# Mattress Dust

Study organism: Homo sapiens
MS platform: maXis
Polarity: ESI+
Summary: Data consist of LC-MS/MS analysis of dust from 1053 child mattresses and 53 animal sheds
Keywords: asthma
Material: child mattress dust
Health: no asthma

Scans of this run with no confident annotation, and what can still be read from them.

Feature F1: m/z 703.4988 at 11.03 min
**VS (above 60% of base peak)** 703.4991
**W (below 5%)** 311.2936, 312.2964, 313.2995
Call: Best ion formula, uncertain: C36H72NaO11+.

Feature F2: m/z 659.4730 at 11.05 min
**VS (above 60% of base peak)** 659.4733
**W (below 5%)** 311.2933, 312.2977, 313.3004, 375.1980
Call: Best ion formula, uncertain: C34H68NaO10+. A better scan would help confirm this.

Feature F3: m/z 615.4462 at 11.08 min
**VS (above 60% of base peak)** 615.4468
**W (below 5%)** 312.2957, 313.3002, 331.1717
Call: Best ion formula, uncertain: C32H64NaO9+. Another ion of the same compound would help confirm this.
